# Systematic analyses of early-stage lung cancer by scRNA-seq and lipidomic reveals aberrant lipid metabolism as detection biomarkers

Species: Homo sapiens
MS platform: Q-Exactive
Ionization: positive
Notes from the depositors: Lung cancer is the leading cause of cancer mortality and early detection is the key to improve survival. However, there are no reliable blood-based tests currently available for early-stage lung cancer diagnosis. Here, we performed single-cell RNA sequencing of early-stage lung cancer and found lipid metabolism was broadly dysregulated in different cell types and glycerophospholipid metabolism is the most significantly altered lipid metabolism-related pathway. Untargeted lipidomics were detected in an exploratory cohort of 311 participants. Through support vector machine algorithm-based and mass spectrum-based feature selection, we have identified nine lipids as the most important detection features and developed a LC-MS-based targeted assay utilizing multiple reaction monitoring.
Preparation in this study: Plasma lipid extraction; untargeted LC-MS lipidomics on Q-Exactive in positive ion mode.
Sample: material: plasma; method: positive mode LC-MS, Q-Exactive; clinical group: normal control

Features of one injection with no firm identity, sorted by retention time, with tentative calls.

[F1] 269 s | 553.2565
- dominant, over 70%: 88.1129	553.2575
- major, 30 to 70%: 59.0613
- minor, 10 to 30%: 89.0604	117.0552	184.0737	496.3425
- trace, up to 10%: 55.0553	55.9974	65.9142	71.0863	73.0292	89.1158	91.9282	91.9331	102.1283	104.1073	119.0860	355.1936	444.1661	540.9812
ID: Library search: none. No confident formula. Fragments with one fitting formula: 119.0860 C9H11+, 117.0552 C5H9O3+, 104.1073 C5H14NO+, 102.1283 C6H16N+, 89.0604 C4H9O2+, 88.1129 C5H14N+, 73.0292 C3H5O2+, 71.0863 C5H11+, 59.0613 C2H7N2+, 55.0553 C4H7+.

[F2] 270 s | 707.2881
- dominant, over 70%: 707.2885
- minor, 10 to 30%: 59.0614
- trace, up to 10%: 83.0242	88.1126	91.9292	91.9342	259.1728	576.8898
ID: Best ion formula, uncertain: C34H54KO9P2+. This ion alone may not settle the call.

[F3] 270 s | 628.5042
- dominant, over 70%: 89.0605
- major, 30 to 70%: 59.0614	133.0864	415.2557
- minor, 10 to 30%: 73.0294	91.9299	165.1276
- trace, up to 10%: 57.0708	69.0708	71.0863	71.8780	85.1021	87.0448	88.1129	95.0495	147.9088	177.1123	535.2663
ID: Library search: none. No confident formula. Fragments with one fitting formula: 89.0605 C4H9O2+, 73.0294 C3H5O2+, 59.0614 C2H7N2+.

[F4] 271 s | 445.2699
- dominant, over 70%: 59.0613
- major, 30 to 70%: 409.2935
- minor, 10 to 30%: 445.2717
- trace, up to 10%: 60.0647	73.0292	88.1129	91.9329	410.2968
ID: Best ion formula, uncertain: C21H43NaO6P+. This ion alone may not settle the call. Some main peaks are unassigned, so the spectrum may be mixed.

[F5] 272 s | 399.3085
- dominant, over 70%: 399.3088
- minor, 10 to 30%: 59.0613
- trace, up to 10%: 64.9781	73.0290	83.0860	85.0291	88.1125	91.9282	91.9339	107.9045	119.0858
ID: Composition C21H44NaO5+; not identified further. This ion alone may not settle the call.

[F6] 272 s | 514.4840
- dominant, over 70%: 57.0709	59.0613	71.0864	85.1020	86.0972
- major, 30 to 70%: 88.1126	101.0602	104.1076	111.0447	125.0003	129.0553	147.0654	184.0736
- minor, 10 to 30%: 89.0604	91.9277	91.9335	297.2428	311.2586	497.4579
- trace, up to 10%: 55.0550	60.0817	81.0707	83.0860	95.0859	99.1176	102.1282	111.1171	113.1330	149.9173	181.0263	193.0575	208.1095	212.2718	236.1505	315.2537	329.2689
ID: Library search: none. No confident formula. Neutral losses: NH3 to 497.4579. Fragments with one fitting formula: 113.1330 C8H17+, 111.1171 C8H15+, 104.1076 C5H14NO+, 102.1282 C6H16N+, 99.1176 C7H15+, 95.0859 C7H11+, 89.0604 C4H9O2+, 88.1126 C5H14N+, 86.0972 C5H12N+, 85.1020 C6H13+, 81.0707 C6H9+, 71.0864 C5H11+, 60.0817 C3H10N+, 59.0613 C2H7N2+, 57.0709 C4H9+, 55.0550 C4H7+.

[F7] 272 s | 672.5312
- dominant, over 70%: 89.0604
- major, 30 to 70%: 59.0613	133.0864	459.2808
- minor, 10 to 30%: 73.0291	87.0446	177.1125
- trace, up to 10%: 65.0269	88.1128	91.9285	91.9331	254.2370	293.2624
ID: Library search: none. No confident formula. Fragments with one fitting formula: 89.0604 C4H9O2+, 88.1128 C5H14N+, 87.0446 C4H7O2+, 73.0291 C3H5O2+, 59.0613 C2H7N2+.

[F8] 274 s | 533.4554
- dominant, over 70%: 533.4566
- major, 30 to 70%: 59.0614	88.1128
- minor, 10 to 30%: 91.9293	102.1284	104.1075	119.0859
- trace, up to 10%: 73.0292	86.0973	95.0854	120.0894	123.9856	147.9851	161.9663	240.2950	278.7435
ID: Composition C32H62NaO4+; not identified further. This ion alone may not settle the call. Some main peaks are unassigned, so the spectrum may be mixed.

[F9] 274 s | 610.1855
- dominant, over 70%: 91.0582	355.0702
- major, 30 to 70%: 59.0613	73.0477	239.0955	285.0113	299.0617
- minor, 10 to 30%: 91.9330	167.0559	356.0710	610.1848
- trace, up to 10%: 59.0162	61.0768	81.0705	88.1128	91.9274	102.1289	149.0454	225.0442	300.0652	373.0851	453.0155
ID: Likely siloxane background ion. Confidence 0.95.

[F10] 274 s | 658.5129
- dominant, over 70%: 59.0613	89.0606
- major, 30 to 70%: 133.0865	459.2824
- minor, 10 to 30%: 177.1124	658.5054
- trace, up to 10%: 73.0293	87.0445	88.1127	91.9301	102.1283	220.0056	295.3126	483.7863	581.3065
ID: Best ion formula, uncertain: C33H72NO11+. Confidence 0.72.
Chance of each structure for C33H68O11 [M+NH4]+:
22% C13-Alcohol-10-ethoxylate, CCCCCCCCCCCCCOCCOCCOCCOCCOCCOCCOCCOCCOCCOCCO
16% CCCCCCCCCCCC(C)OCCOCCOCCOCCOCCOCCOCCOCCOCCOCCO
62% none of these
Annotated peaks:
73.0293 C3H5O2+
87.0445 C4H7O2+
89.0606 C4H9O2+
133.0865 C6H13O3+
177.1124 C8H17O4+
459.2824 C20H43O11+

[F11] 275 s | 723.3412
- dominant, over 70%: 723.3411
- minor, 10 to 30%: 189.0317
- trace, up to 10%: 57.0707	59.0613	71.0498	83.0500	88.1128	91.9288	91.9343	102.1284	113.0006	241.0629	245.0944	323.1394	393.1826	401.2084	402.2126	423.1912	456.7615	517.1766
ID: Best ion formula, uncertain: C35H58NaO10P2+. This ion alone may not settle the call. Confidence 0.74.
Annotated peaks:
83.0500 C5H7O+
401.2084 C18H35NaO6P+
723.3411 precursor

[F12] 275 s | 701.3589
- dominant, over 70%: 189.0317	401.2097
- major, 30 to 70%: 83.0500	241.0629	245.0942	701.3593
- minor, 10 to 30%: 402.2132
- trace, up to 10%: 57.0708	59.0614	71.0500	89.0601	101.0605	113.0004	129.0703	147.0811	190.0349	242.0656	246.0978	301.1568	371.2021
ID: Best ion formula, uncertain: C35H59O10P2+. Confidence 0.75.
Annotated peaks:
57.0708 C4H9+
71.0500 C4H7O+
83.0500 C5H7O+
101.0605 C5H9O2+
189.0317 C7H10O4P+
241.0629 C11H14O4P+
245.0942 C11H18O4P+
401.2097 C20H34O6P+
701.3593 precursor

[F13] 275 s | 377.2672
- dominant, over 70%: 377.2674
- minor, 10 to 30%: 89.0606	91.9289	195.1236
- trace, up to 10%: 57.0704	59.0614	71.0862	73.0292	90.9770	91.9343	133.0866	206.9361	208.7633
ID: Best ion formula, uncertain: C21H38NaO4+. This ion alone may not settle the call.

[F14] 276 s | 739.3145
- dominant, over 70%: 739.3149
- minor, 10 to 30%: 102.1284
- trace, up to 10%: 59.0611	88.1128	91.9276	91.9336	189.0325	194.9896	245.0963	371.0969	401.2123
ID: Best ion formula, uncertain: C35H58KO10P2+. This ion alone may not settle the call.

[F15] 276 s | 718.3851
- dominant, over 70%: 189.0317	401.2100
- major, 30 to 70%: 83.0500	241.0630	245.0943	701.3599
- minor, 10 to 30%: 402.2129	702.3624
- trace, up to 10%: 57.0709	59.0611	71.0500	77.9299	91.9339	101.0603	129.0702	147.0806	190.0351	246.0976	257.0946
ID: C35H62NO10P2+; most likely C35H58O10P2 as [M+NH4]+. No structure assigned. Confidence 0.75.
Chance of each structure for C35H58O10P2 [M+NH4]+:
13% COP(=O)(OCC(CO)(CO)COP(=O)(OC)Oc1ccc(C(C)(C)C)cc1C(C)(C)C)Oc1ccc(C(C)(C)C)cc1C(C)(C)C (in silico)
87% none of these
Annotated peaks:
57.0709 C4H9+
71.0500 C4H7O+
83.0500 C5H7O+
101.0603 C5H9O2+
189.0317 C7H10O4P+
241.0630 C11H14O4P+
245.0943 C11H18O4P+
401.2100 C20H34O6P+
701.3599 C35H59O10P2+ (loss of NH3)

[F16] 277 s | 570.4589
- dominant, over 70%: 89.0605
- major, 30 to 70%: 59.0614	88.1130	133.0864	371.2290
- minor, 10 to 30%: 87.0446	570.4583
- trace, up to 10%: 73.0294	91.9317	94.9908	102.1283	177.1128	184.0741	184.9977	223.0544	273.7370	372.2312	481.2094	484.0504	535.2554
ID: Best ion formula, uncertain: C29H64NO9+. A better scan would help confirm this. Confidence 0.71.
Annotated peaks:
73.0294 C3H5O2+
87.0446 C4H7O2+
89.0605 C4H9O2+
133.0864 C6H13O3+
177.1128 C8H17O4+
371.2290 C16H35O9+
570.4583 precursor
